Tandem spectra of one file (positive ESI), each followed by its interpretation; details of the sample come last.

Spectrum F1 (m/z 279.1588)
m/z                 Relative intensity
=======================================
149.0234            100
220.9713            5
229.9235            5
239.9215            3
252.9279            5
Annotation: Ion C16H23O4+, likely [M+H]+ of C16H22O4; structure open. It comes off at 1.9 min.
Fragment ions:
- 149.0234 = C8H5O3+ (loss of C8H18O)
Possible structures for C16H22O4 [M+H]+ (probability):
- Dibutyl phthalate, CCCCOC(=O)c1ccccc1C(=O)OCCCC (0.30)
- Diisobutyl phthalate, CC(C)COC(=O)c1ccccc1C(=O)OCC(C)C (0.08)
- MEHP, CCCCC(CC)COC(=O)c1ccccc1C(=O)O (0.05)
- Octyl hydrogen phthalate, CCCCCCCCOC(=O)c1ccccc1C(=O)O (0.05)
- something else (0.52)

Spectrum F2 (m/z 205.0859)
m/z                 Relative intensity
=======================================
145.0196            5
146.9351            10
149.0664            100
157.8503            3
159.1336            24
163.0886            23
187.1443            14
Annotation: Tentative composition C12H13O3+. A better scan would help confirm this. Much of the strong signal is not assigned to this ion. It comes off at 1.8 min.

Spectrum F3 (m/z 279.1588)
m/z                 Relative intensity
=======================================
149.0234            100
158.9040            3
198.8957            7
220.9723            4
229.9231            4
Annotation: Ion C16H23O4+, likely [M+H]+ of C16H22O4; structure open. A better scan would help confirm this. It comes off at 2.1 min.
Fragment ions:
- 149.0234 = C8H5O3+ (loss of C8H18O)
Possible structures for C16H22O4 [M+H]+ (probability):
- Dibutyl phthalate, CCCCOC(=O)c1ccccc1C(=O)OCCCC (0.17)
- Diisobutyl phthalate, CC(C)COC(=O)c1ccccc1C(=O)OCC(C)C (0.05)
- Octyl hydrogen phthalate, CCCCCCCCOC(=O)c1ccccc1C(=O)O (0.05)
- something else (0.73)

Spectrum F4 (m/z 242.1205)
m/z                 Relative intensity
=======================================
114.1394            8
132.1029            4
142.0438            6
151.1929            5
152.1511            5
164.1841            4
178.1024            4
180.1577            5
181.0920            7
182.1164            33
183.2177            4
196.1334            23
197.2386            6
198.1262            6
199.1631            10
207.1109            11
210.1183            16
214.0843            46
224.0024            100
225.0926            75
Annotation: Tentative composition C12H20NO2S+. A better scan would help confirm this. It comes off at 2.2 min.

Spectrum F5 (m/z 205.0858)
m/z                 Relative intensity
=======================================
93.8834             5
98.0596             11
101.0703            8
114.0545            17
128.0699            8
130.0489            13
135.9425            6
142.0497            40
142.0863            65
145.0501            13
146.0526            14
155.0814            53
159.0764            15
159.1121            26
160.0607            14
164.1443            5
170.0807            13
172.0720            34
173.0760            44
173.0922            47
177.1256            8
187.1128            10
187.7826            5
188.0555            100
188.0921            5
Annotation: Tentative composition C12H13O3+. A better scan would help confirm this. It comes off at 2.2 min.

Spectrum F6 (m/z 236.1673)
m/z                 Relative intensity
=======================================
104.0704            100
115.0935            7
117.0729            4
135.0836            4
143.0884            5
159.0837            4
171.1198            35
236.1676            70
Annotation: Ranked ion formulas (unconfirmed): C11H26NO2S+, score 0.76. The first would be C11H25NO2S as [M+H]+. Under C11H26NO2S+: fragment formulas: 171.1198 C10H19S+, 143.0884 C8H15S+, 135.0836 C6H15OS+, 104.0704 C4H10NO2+. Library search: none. It comes off at 2.0 min.

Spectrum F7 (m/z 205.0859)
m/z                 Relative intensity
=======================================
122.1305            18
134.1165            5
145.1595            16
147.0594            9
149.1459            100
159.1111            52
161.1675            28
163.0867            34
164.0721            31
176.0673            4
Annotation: Tentative composition C12H13O3+. A better scan would help confirm this. Much of the strong signal is not assigned to this ion. It comes off at 2.0 min.

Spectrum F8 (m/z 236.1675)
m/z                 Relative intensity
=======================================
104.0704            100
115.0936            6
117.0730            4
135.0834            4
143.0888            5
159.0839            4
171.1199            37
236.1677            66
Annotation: Ranked ion formulas (unconfirmed): C11H26NO2S+, score 0.79. The first would be C11H25NO2S as [M+H]+. Under C11H26NO2S+: fragment formulas: 171.1199 C10H19S+, 159.0839 C8H15OS+, 143.0888 C8H15S+, 117.0730 C6H13S+, 104.0704 C4H10NO2+. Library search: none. It comes off at 1.8 min.

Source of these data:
Organism: Homo sapiens
Mass spectrometer: LTQ Velos ETD
Preparation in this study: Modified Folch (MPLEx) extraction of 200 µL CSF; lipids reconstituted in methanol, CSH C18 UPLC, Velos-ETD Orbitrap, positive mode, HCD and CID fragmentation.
This injection: material: cerebrospinal fluid; method: lipidomics LC-MS/MS positive mode; clinical group: reference population (no known metabolic disease)
Title: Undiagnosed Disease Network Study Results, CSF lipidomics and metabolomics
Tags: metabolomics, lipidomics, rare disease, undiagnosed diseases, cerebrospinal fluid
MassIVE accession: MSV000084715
